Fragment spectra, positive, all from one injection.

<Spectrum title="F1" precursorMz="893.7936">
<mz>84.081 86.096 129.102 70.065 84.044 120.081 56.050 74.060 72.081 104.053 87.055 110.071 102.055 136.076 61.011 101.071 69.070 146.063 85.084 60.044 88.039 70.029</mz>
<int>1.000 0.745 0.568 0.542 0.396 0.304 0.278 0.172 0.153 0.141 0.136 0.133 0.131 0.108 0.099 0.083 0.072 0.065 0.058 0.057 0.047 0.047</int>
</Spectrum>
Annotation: By mass alone: 136.076 C8H10NO+, 110.071 C5H8N3+, 102.055 C4H8NO2+, 101.071 C4H9N2O+, 87.055 C3H7N2O+, 86.096 C5H12N+, 84.081 C5H10N+, 84.044 C4H6NO+, 74.060 C3H8NO+, 72.081 C4H10N+, 70.065 C4H8N+, 69.070 C5H9+, 60.044 C2H6NO+, 56.050 C3H6N+. Commonly read as 86.096 (leucine or isoleucine immonium), 84.081 (lysine or pipecolate immonium), 84.044 (glutamate or glutamine fragment), though other structures fit. No formula scored well. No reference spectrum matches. RT 332 s.

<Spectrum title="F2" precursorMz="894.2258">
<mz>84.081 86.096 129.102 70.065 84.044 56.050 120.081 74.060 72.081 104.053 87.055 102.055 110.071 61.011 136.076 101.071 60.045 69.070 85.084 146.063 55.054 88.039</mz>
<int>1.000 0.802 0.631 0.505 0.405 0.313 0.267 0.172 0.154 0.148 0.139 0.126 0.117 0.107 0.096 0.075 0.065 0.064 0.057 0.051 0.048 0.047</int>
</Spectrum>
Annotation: By mass alone: 136.076 C8H10NO+, 110.071 C5H8N3+, 102.055 C4H8NO2+, 101.071 C4H9N2O+, 87.055 C3H7N2O+, 86.096 C5H12N+, 84.081 C5H10N+, 84.044 C4H6NO+, 74.060 C3H8NO+, 72.081 C4H10N+, 70.065 C4H8N+, 69.070 C5H9+, 60.045 C2H6NO+, 56.050 C3H6N+. Commonly read as 86.096 (leucine or isoleucine immonium), 84.081 (lysine or pipecolate immonium), 84.044 (glutamate or glutamine fragment), though other structures fit. No formula scored well. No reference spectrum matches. RT 340 s.

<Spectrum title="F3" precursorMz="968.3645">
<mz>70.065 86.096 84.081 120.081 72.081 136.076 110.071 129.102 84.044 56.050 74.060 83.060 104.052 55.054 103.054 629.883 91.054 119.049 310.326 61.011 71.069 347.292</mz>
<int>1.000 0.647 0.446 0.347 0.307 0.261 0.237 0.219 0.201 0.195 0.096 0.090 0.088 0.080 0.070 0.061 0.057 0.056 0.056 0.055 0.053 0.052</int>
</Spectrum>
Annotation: By mass alone: 136.076 C8H10NO+, 110.071 C5H8N3+, 103.054 C8H7+, 91.054 C7H7+, 86.096 C5H12N+, 84.081 C5H10N+, 84.044 C4H6NO+, 83.060 C4H7N2+, 74.060 C3H8NO+, 72.081 C4H10N+, 70.065 C4H8N+, 56.050 C3H6N+, 55.054 C4H7+. Commonly read as 136.076 (tyrosine immonium), 110.071 (histidine immonium), 86.096 (leucine or isoleucine immonium), though other structures fit. No formula scored well. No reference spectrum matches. RT 335 s.

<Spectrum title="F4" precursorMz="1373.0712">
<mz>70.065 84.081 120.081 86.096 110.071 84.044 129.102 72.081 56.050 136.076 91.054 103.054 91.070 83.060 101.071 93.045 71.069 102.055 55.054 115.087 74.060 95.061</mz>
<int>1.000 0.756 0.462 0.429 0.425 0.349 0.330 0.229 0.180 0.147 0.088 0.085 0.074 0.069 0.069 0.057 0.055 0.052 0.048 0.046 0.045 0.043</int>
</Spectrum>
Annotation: By mass alone: 136.076 C8H10NO+, 110.071 C5H8N3+, 103.054 C8H7+, 102.055 C4H8NO2+, 101.071 C4H9N2O+, 93.045 C5H5N2+, 91.054 C7H7+, 86.096 C5H12N+, 84.081 C5H10N+, 84.044 C4H6NO+, 83.060 C4H7N2+, 72.081 C4H10N+, 70.065 C4H8N+, 56.050 C3H6N+. Commonly read as 110.071 (histidine immonium), 86.096 (leucine or isoleucine immonium), 84.081 (lysine or pipecolate immonium), though other structures fit. No formula scored well. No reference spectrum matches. RT 334 s.

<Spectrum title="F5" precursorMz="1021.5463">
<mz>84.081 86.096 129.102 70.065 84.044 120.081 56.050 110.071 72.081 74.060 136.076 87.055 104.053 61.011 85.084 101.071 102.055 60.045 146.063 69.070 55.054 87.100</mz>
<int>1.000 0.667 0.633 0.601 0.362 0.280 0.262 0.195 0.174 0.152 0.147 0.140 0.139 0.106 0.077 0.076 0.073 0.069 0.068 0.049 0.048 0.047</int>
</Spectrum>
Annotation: By mass alone: 136.076 C8H10NO+, 110.071 C5H8N3+, 102.055 C4H8NO2+, 101.071 C4H9N2O+, 87.055 C3H7N2O+, 86.096 C5H12N+, 84.081 C5H10N+, 84.044 C4H6NO+, 74.060 C3H8NO+, 72.081 C4H10N+, 70.065 C4H8N+, 60.045 C2H6NO+, 56.050 C3H6N+. Commonly read as 110.071 (histidine immonium), 86.096 (leucine or isoleucine immonium), 84.081 (lysine or pipecolate immonium), though other structures fit. No formula scored well. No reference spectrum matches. RT 337 s.

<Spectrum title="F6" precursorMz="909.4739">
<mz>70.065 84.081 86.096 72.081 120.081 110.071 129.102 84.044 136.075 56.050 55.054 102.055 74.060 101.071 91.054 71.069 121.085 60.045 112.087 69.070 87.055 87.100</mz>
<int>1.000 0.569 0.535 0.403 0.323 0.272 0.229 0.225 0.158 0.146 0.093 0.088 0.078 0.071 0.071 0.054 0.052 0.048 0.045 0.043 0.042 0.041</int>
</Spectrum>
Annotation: By mass alone: 110.071 C5H8N3+, 102.055 C4H8NO2+, 101.071 C4H9N2O+, 91.054 C7H7+, 86.096 C5H12N+, 84.081 C5H10N+, 84.044 C4H6NO+, 74.060 C3H8NO+, 72.081 C4H10N+, 70.065 C4H8N+, 56.050 C3H6N+, 55.054 C4H7+. Commonly read as 110.071 (histidine immonium), 86.096 (leucine or isoleucine immonium), 84.081 (lysine or pipecolate immonium), though other structures fit. No formula scored well. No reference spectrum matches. RT 341 s.

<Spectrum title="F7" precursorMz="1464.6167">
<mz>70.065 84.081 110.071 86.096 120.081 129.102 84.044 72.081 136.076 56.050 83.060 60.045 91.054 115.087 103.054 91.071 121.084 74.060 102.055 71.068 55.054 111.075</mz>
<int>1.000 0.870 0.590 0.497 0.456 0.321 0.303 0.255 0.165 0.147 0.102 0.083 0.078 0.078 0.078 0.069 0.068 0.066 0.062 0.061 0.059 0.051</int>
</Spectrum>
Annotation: By mass alone: 136.076 C8H10NO+, 115.087 C5H11N2O+, 110.071 C5H8N3+, 103.054 C8H7+, 102.055 C4H8NO2+, 91.054 C7H7+, 86.096 C5H12N+, 84.081 C5H10N+, 84.044 C4H6NO+, 83.060 C4H7N2+, 74.060 C3H8NO+, 72.081 C4H10N+, 70.065 C4H8N+, 60.045 C2H6NO+, 56.050 C3H6N+, 55.054 C4H7+. Commonly read as 136.076 (tyrosine immonium), 110.071 (histidine immonium), 86.096 (leucine or isoleucine immonium), though other structures fit. No formula scored well. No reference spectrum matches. RT 334 s.

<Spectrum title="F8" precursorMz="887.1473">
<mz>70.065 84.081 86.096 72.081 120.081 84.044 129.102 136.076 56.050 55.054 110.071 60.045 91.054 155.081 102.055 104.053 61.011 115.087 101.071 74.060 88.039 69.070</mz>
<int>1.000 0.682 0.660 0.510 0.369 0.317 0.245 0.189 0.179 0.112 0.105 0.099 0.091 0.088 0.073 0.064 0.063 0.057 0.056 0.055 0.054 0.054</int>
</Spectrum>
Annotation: By mass alone: 155.081 C7H11N2O2+, 136.076 C8H10NO+, 115.087 C5H11N2O+, 110.071 C5H8N3+, 102.055 C4H8NO2+, 101.071 C4H9N2O+, 91.054 C7H7+, 88.039 C3H6NO2+, 86.096 C5H12N+, 84.081 C5H10N+, 84.044 C4H6NO+, 74.060 C3H8NO+, 72.081 C4H10N+, 70.065 C4H8N+, 69.070 C5H9+, 60.045 C2H6NO+, 56.050 C3H6N+, 55.054 C4H7+. Commonly read as 136.076 (tyrosine immonium), 86.096 (leucine or isoleucine immonium), 84.081 (lysine or pipecolate immonium), though other structures fit. No formula scored well. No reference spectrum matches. RT 342 s.

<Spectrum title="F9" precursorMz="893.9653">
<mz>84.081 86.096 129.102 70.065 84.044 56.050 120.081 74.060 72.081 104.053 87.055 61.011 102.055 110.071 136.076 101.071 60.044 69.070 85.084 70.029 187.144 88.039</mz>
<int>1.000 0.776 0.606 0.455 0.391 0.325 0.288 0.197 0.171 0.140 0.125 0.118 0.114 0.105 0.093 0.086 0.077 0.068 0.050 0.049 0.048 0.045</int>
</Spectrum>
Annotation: By mass alone: 136.076 C8H10NO+, 110.071 C5H8N3+, 102.055 C4H8NO2+, 101.071 C4H9N2O+, 87.055 C3H7N2O+, 86.096 C5H12N+, 84.081 C5H10N+, 84.044 C4H6NO+, 74.060 C3H8NO+, 72.081 C4H10N+, 70.065 C4H8N+, 69.070 C5H9+, 60.044 C2H6NO+, 56.050 C3H6N+. Commonly read as 86.096 (leucine or isoleucine immonium), 84.081 (lysine or pipecolate immonium), 84.044 (glutamate or glutamine fragment), though other structures fit. No formula scored well. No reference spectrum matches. RT 338 s.

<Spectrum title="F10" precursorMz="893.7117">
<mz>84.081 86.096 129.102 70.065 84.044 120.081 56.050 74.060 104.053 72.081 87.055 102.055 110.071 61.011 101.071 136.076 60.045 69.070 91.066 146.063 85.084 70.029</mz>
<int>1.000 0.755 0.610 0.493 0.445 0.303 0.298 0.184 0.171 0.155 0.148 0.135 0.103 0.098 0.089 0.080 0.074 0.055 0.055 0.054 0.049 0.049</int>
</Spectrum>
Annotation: By mass alone: 136.076 C8H10NO+, 110.071 C5H8N3+, 102.055 C4H8NO2+, 101.071 C4H9N2O+, 87.055 C3H7N2O+, 86.096 C5H12N+, 84.081 C5H10N+, 84.044 C4H6NO+, 74.060 C3H8NO+, 72.081 C4H10N+, 70.065 C4H8N+, 69.070 C5H9+, 60.045 C2H6NO+, 56.050 C3H6N+. Commonly read as 86.096 (leucine or isoleucine immonium), 84.081 (lysine or pipecolate immonium), 84.044 (glutamate or glutamine fragment), though other structures fit. No formula scored well. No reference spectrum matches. RT 339 s.

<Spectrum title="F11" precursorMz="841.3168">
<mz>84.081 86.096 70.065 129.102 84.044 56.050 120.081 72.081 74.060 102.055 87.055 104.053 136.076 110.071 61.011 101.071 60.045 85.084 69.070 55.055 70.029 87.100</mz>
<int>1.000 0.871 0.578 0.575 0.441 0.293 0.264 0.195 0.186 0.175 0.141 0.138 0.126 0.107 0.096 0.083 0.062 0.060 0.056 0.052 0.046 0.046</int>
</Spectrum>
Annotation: By mass alone: 136.076 C8H10NO+, 110.071 C5H8N3+, 102.055 C4H8NO2+, 101.071 C4H9N2O+, 87.055 C3H7N2O+, 86.096 C5H12N+, 84.081 C5H10N+, 84.044 C4H6NO+, 74.060 C3H8NO+, 72.081 C4H10N+, 70.065 C4H8N+, 69.070 C5H9+, 60.045 C2H6NO+, 56.050 C3H6N+, 55.055 C4H7+. Commonly read as 86.096 (leucine or isoleucine immonium), 84.081 (lysine or pipecolate immonium), 84.044 (glutamate or glutamine fragment), though other structures fit. No formula scored well. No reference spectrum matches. RT 335 s.

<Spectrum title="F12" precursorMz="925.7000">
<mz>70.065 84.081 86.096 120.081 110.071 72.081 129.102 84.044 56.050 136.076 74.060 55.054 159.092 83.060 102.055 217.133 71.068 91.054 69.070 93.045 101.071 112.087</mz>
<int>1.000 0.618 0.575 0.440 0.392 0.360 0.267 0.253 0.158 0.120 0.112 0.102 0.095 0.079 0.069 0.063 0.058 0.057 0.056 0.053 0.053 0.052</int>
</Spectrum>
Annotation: By mass alone: 159.092 C10H11N2+, 136.076 C8H10NO+, 112.087 C5H10N3+, 110.071 C5H8N3+, 102.055 C4H8NO2+, 101.071 C4H9N2O+, 93.045 C5H5N2+, 91.054 C7H7+, 86.096 C5H12N+, 84.081 C5H10N+, 84.044 C4H6NO+, 83.060 C4H7N2+, 74.060 C3H8NO+, 72.081 C4H10N+, 70.065 C4H8N+, 69.070 C5H9+, 56.050 C3H6N+, 55.054 C4H7+. Commonly read as 110.071 (histidine immonium), 86.096 (leucine or isoleucine immonium), 84.081 (lysine or pipecolate immonium), though other structures fit. No formula scored well. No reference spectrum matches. RT 339 s.

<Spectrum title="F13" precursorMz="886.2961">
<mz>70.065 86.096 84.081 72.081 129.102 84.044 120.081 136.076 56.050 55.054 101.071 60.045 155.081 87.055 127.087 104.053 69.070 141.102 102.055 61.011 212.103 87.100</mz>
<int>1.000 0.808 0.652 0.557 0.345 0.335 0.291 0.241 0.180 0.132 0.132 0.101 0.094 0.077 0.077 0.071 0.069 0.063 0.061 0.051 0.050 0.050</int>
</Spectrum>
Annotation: By mass alone: 155.081 C7H11N2O2+, 141.102 C7H13N2O+, 136.076 C8H10NO+, 127.087 C6H11N2O+, 102.055 C4H8NO2+, 101.071 C4H9N2O+, 87.055 C3H7N2O+, 86.096 C5H12N+, 84.081 C5H10N+, 84.044 C4H6NO+, 72.081 C4H10N+, 70.065 C4H8N+, 69.070 C5H9+, 60.045 C2H6NO+, 56.050 C3H6N+, 55.054 C4H7+. Commonly read as 136.076 (tyrosine immonium), 86.096 (leucine or isoleucine immonium), 84.081 (lysine or pipecolate immonium), though other structures fit. No formula scored well. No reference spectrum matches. RT 332 s.

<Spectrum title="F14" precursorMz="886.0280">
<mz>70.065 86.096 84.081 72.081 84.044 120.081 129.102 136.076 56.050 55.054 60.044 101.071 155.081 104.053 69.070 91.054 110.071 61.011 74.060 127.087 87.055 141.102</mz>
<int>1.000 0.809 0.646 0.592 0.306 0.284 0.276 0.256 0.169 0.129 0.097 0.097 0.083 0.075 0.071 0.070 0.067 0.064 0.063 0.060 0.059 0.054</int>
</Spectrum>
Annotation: By mass alone: 155.081 C7H11N2O2+, 141.102 C7H13N2O+, 136.076 C8H10NO+, 127.087 C6H11N2O+, 110.071 C5H8N3+, 101.071 C4H9N2O+, 91.054 C7H7+, 87.055 C3H7N2O+, 86.096 C5H12N+, 84.081 C5H10N+, 84.044 C4H6NO+, 74.060 C3H8NO+, 72.081 C4H10N+, 70.065 C4H8N+, 69.070 C5H9+, 60.044 C2H6NO+, 56.050 C3H6N+, 55.054 C4H7+. Commonly read as 136.076 (tyrosine immonium), 86.096 (leucine or isoleucine immonium), 84.081 (lysine or pipecolate immonium), though other structures fit. No formula scored well. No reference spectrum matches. RT 334 s.

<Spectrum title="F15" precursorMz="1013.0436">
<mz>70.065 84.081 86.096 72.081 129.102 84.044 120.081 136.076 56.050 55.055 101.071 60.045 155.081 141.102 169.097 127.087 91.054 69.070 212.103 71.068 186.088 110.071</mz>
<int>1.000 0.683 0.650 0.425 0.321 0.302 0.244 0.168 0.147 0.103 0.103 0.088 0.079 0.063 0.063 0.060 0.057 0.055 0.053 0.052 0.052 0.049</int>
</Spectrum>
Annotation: By mass alone: 169.097 C8H13N2O2+, 155.081 C7H11N2O2+, 141.102 C7H13N2O+, 136.076 C8H10NO+, 127.087 C6H11N2O+, 101.071 C4H9N2O+, 91.054 C7H7+, 86.096 C5H12N+, 84.081 C5H10N+, 84.044 C4H6NO+, 72.081 C4H10N+, 70.065 C4H8N+, 69.070 C5H9+, 60.045 C2H6NO+, 56.050 C3H6N+, 55.055 C4H7+. Commonly read as 136.076 (tyrosine immonium), 86.096 (leucine or isoleucine immonium), 84.081 (lysine or pipecolate immonium), though other structures fit. No formula scored well. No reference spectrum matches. RT 337 s.

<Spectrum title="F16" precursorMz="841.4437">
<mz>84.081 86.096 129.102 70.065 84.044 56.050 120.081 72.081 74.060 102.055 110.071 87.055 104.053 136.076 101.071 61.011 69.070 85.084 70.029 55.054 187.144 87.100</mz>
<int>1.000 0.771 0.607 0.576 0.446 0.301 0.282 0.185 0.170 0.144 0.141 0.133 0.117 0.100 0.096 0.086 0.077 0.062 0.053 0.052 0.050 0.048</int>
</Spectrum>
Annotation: By mass alone: 136.076 C8H10NO+, 110.071 C5H8N3+, 102.055 C4H8NO2+, 101.071 C4H9N2O+, 87.055 C3H7N2O+, 86.096 C5H12N+, 84.081 C5H10N+, 84.044 C4H6NO+, 74.060 C3H8NO+, 72.081 C4H10N+, 70.065 C4H8N+, 70.029 C3H4NO+, 69.070 C5H9+, 56.050 C3H6N+, 55.054 C4H7+. Commonly read as 86.096 (leucine or isoleucine immonium), 84.081 (lysine or pipecolate immonium), 84.044 (glutamate or glutamine fragment), though other structures fit. No formula scored well. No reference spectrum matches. RT 339 s.

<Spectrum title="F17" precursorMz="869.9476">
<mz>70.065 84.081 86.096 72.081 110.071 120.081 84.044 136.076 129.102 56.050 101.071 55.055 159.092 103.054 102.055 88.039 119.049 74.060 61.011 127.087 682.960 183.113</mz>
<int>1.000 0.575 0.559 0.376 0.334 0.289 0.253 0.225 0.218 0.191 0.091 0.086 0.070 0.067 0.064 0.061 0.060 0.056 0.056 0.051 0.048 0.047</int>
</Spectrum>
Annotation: By mass alone: 159.092 C10H11N2+, 136.076 C8H10NO+, 127.087 C6H11N2O+, 110.071 C5H8N3+, 103.054 C8H7+, 102.055 C4H8NO2+, 101.071 C4H9N2O+, 88.039 C3H6NO2+, 86.096 C5H12N+, 84.081 C5H10N+, 84.044 C4H6NO+, 74.060 C3H8NO+, 72.081 C4H10N+, 70.065 C4H8N+, 56.050 C3H6N+, 55.055 C4H7+. Commonly read as 136.076 (tyrosine immonium), 110.071 (histidine immonium), 86.096 (leucine or isoleucine immonium), though other structures fit. No formula scored well. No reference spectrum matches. RT 340 s.

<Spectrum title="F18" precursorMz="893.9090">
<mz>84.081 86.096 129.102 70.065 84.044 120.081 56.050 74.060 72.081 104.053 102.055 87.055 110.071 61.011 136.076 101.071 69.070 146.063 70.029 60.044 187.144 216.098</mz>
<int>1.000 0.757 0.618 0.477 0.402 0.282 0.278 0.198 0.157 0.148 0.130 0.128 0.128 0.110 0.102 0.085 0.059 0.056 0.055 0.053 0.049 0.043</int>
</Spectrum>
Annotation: By mass alone: 136.076 C8H10NO+, 110.071 C5H8N3+, 102.055 C4H8NO2+, 101.071 C4H9N2O+, 87.055 C3H7N2O+, 86.096 C5H12N+, 84.081 C5H10N+, 84.044 C4H6NO+, 74.060 C3H8NO+, 72.081 C4H10N+, 70.065 C4H8N+, 70.029 C3H4NO+, 69.070 C5H9+, 60.044 C2H6NO+, 56.050 C3H6N+. Commonly read as 86.096 (leucine or isoleucine immonium), 84.081 (lysine or pipecolate immonium), 84.044 (glutamate or glutamine fragment), though other structures fit. No formula scored well. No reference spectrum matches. RT 341 s.

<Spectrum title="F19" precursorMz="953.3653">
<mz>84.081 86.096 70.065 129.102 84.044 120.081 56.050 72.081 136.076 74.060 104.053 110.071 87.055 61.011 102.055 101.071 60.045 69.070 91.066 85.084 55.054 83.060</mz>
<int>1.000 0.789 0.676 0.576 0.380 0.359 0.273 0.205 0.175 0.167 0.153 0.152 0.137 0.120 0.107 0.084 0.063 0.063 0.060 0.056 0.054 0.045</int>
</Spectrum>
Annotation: By mass alone: 136.076 C8H10NO+, 110.071 C5H8N3+, 102.055 C4H8NO2+, 101.071 C4H9N2O+, 87.055 C3H7N2O+, 86.096 C5H12N+, 84.081 C5H10N+, 84.044 C4H6NO+, 74.060 C3H8NO+, 72.081 C4H10N+, 70.065 C4H8N+, 69.070 C5H9+, 60.045 C2H6NO+, 56.050 C3H6N+, 55.054 C4H7+. Commonly read as 136.076 (tyrosine immonium), 110.071 (histidine immonium), 86.096 (leucine or isoleucine immonium), though other structures fit. No formula scored well. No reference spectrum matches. RT 333 s.

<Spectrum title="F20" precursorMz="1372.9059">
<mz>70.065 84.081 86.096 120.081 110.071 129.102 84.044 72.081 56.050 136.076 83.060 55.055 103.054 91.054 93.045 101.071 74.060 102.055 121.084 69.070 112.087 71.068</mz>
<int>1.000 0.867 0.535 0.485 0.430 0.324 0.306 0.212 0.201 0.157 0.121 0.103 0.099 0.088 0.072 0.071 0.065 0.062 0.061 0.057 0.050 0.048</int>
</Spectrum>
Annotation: By mass alone: 136.076 C8H10NO+, 110.071 C5H8N3+, 103.054 C8H7+, 102.055 C4H8NO2+, 101.071 C4H9N2O+, 93.045 C5H5N2+, 91.054 C7H7+, 86.096 C5H12N+, 84.081 C5H10N+, 84.044 C4H6NO+, 83.060 C4H7N2+, 74.060 C3H8NO+, 72.081 C4H10N+, 70.065 C4H8N+, 69.070 C5H9+, 56.050 C3H6N+, 55.055 C4H7+. Commonly read as 136.076 (tyrosine immonium), 110.071 (histidine immonium), 86.096 (leucine or isoleucine immonium), though other structures fit. No formula scored well. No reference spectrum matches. RT 335 s.

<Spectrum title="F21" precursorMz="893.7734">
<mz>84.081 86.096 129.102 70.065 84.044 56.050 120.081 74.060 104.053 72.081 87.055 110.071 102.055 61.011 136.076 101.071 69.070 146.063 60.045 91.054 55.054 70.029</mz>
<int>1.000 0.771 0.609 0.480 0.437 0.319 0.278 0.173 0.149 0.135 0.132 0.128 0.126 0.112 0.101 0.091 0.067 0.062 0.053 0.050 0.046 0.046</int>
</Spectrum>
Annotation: By mass alone: 136.076 C8H10NO+, 110.071 C5H8N3+, 102.055 C4H8NO2+, 101.071 C4H9N2O+, 87.055 C3H7N2O+, 86.096 C5H12N+, 84.081 C5H10N+, 84.044 C4H6NO+, 74.060 C3H8NO+, 72.081 C4H10N+, 70.065 C4H8N+, 69.070 C5H9+, 60.045 C2H6NO+, 56.050 C3H6N+. Commonly read as 86.096 (leucine or isoleucine immonium), 84.081 (lysine or pipecolate immonium), 84.044 (glutamate or glutamine fragment), though other structures fit. No formula scored well. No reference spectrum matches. RT 340 s.

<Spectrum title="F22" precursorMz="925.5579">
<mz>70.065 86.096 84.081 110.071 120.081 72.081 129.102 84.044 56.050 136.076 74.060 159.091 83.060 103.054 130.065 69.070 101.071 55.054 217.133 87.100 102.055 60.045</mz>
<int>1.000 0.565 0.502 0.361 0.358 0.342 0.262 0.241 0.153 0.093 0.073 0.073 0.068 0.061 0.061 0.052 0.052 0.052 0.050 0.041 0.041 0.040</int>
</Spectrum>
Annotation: By mass alone: 159.091 C10H11N2+, 136.076 C8H10NO+, 130.065 C9H8N+, 110.071 C5H8N3+, 103.054 C8H7+, 101.071 C4H9N2O+, 86.096 C5H12N+, 84.081 C5H10N+, 84.044 C4H6NO+, 83.060 C4H7N2+, 74.060 C3H8NO+, 72.081 C4H10N+, 70.065 C4H8N+, 69.070 C5H9+, 56.050 C3H6N+, 55.054 C4H7+. Commonly read as 110.071 (histidine immonium), 86.096 (leucine or isoleucine immonium), 84.081 (lysine or pipecolate immonium), though other structures fit. No formula scored well. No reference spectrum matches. RT 341 s.

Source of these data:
Sample origin: Mus musculus
MS platform: Q Exactive
Study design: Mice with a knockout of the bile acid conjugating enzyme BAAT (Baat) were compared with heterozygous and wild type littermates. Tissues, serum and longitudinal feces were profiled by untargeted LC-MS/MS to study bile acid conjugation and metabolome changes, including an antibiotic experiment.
Material: liver
Extract: 70% methanol
Study: BAAT knockout mouse metabolome
